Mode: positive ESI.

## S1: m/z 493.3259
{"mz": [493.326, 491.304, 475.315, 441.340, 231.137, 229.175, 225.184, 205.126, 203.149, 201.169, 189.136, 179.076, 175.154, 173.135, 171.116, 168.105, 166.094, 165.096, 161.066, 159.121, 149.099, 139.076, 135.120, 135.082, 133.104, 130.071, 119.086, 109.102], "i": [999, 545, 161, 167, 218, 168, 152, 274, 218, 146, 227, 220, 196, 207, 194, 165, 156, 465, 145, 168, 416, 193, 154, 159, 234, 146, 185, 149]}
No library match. No confident formula. Mass differences fit H2O to 475.315. Small ions: 171.116 C13H15+, 119.086 C9H11+, 109.102 C8H13+. Observed at 460 s.

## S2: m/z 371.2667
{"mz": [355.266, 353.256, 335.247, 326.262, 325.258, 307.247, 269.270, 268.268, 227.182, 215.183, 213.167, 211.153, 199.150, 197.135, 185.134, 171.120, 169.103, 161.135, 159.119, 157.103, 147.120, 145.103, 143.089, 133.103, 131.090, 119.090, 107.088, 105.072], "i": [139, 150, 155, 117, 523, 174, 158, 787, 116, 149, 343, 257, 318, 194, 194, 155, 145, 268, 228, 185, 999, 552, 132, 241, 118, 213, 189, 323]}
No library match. No confident formula. Mass differences fit H2O to 353.256, 2 H2O to 335.247. Observed at 480 s.

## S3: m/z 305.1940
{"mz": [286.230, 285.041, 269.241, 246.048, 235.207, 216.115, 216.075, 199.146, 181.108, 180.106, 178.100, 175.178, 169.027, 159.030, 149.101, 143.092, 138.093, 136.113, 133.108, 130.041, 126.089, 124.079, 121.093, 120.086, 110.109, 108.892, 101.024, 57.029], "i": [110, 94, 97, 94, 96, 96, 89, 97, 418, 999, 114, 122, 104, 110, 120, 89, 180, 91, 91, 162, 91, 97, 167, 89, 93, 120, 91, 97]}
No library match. No confident formula. Small ions: 136.113 C9H14N+. Observed at 449 s.

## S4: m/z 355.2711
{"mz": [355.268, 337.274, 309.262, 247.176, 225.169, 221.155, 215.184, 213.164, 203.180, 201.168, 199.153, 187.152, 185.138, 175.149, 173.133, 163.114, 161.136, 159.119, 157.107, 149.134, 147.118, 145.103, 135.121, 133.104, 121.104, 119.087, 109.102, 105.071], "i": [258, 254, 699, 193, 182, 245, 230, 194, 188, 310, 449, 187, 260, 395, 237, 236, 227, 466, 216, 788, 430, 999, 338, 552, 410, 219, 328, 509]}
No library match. No confident formula. Small ions: 109.102 C8H13+. Observed at 473 s.

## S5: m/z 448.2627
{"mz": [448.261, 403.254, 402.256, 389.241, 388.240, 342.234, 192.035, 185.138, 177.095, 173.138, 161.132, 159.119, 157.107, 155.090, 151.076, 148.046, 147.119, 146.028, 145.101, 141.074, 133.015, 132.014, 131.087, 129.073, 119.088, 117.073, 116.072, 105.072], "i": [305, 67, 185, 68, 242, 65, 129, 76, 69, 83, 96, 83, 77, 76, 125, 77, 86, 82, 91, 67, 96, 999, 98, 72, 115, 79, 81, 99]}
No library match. No confident formula. Mass differences fit CH2O2 to 402.256, C2H4O2 to 388.240. Small ions: 161.132 C12H17+, 145.101 C11H13+. Observed at 508 s.

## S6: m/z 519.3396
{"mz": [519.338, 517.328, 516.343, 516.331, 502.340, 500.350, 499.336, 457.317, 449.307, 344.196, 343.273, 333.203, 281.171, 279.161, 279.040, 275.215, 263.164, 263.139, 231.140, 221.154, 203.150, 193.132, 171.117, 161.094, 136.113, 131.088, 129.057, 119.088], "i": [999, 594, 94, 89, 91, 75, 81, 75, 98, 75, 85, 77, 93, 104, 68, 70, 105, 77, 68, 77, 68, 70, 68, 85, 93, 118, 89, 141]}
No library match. No confident formula. Mass differences fit HF to 499.336. Small ions: 171.117 C13H15+, 136.113 C9H14N+. Observed at 489 s.

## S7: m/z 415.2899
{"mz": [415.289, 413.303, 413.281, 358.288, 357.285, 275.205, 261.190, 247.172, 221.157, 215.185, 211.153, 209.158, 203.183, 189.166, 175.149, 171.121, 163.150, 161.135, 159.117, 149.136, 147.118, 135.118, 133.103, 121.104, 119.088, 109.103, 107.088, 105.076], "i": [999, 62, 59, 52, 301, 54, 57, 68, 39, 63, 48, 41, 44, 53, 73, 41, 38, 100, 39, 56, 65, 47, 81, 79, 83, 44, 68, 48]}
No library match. No confident formula. Small ions: 159.117 C12H15+. Observed at 502 s.

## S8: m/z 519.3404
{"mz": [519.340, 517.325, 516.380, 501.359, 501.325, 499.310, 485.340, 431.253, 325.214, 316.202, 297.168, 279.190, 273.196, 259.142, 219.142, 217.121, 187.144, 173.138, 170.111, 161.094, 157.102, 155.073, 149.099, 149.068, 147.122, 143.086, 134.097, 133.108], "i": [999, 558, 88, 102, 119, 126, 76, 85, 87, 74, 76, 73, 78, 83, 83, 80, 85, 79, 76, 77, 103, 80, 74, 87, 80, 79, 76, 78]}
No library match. No confident formula. Small ions: 173.138 C7H17N4O+, 157.102 C12H13+, 143.086 C11H11+. Observed at 476 s.

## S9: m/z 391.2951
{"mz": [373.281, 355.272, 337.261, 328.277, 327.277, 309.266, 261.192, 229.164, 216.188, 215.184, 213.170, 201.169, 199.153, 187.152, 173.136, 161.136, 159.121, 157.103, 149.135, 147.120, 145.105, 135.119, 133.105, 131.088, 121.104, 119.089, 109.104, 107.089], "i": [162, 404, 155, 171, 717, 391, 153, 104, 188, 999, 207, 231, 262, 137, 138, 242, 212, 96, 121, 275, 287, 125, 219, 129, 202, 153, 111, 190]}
Ion formula probably C23H39N2O3+. Another ion of the same compound would help confirm this. Some main peaks are unassigned, so the spectrum may be mixed. Observed at 446 s.

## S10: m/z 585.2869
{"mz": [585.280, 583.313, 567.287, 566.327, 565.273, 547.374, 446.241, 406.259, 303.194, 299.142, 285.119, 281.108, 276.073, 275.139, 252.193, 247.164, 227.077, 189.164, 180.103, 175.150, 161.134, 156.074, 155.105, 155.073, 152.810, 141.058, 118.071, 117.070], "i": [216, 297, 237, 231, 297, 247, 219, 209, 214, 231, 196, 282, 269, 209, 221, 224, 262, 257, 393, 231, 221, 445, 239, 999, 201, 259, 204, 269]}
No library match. No confident formula. Small ions: 117.070 C9H9+. Observed at 497 s.

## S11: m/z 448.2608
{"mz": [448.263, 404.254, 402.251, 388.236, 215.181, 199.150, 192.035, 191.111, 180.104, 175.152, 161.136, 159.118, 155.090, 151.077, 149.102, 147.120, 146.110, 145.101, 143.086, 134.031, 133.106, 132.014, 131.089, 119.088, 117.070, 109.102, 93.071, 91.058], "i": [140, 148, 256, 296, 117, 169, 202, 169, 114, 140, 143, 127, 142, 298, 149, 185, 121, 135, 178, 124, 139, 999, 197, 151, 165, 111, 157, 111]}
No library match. No confident formula. Small ions: 159.118 C12H15+, 145.101 C11H13+, 143.086 C11H11+, 117.070 C9H9+, 109.102 C8H13+, 93.071 C7H9+. Observed at 499 s.

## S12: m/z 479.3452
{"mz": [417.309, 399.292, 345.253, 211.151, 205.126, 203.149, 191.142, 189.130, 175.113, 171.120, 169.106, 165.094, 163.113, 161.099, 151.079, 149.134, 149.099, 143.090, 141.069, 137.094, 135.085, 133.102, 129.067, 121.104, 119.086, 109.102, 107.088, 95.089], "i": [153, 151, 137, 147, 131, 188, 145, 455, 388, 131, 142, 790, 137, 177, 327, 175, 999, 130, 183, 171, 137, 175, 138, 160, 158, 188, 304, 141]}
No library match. No confident formula. Small ions: 133.102 C10H13+, 119.086 C9H11+, 109.102 C8H13+. Observed at 478 s.

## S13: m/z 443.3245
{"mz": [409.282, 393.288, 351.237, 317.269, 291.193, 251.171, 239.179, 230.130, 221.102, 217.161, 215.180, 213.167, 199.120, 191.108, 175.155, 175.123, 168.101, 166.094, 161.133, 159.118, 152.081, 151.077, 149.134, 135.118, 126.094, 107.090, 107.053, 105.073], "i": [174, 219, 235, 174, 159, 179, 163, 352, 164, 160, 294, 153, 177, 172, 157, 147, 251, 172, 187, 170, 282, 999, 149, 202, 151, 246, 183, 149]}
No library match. No confident formula. Small ions: 161.133 C12H17+. Observed at 460 s.

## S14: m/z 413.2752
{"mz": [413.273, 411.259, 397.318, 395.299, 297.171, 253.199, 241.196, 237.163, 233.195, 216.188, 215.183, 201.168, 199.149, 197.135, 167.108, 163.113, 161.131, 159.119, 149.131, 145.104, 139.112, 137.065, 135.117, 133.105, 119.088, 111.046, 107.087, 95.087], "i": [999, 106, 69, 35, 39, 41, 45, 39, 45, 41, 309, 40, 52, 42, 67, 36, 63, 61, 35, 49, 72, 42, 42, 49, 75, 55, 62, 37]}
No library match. No confident formula. Small ions: 139.112 C9H15O+, 135.117 C10H15+, 95.087 C7H11+. Observed at 477 s.

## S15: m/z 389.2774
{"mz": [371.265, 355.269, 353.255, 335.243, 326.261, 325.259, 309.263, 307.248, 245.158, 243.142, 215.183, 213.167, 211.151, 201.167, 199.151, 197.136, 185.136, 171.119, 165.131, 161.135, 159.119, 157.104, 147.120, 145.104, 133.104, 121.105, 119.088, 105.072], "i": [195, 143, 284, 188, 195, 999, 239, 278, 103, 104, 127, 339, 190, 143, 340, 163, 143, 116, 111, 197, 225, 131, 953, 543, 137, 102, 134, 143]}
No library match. No confident formula. Mass differences fit H2O to 371.265, 2 H2O to 353.255, 3 H2O to 335.243, CH2O2 + H2O to 325.259. Observed at 481 s.

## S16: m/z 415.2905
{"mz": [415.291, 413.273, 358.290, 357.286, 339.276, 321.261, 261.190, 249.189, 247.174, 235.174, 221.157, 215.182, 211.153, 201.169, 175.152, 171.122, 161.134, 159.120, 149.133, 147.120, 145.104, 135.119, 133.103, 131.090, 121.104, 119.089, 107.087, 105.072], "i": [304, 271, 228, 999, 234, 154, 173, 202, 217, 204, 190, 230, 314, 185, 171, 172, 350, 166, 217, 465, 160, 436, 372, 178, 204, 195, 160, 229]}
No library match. No confident formula. Small ions: 149.133 C11H17+. Observed at 469 s.

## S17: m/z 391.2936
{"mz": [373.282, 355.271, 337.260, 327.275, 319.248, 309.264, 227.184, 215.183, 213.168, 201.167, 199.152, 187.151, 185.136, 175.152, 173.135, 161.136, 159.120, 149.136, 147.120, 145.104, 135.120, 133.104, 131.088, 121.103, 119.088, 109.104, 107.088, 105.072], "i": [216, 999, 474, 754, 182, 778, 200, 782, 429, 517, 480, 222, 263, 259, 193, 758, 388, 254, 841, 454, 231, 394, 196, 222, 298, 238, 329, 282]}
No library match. No confident formula. Mass differences fit H2O to 373.282, 2 H2O to 355.271, 3 H2O to 337.260, CH2O2 + H2O to 327.275. Observed at 453 s.

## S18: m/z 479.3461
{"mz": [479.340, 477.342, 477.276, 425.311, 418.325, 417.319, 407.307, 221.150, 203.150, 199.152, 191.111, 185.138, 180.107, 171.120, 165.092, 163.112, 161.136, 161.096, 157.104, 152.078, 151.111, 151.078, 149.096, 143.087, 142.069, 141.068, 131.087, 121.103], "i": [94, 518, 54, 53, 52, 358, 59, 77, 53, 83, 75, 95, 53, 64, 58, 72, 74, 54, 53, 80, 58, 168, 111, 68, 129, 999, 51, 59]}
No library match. No confident formula. Small ions: 163.112 C11H15O+. Observed at 461 s.

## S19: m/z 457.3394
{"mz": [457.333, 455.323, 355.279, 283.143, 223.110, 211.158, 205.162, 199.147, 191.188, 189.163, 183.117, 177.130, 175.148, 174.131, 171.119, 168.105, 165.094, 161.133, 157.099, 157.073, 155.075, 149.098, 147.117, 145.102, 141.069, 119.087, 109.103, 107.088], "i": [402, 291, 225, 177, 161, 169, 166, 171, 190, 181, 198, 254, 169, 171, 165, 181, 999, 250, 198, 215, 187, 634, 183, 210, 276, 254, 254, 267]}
Ion formula probably C23H45N4O5+. This spectrum alone may not be enough to confirm it. Some main peaks are unassigned, so the spectrum may be mixed. Observed at 486 s.

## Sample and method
Organisms in the study include: Homo sapiens, Rattus norvegicus
MS platform: maXis
Preparation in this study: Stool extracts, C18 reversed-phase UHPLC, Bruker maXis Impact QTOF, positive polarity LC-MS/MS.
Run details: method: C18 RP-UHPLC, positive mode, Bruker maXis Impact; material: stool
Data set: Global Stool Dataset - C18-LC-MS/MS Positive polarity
Tags: Stool
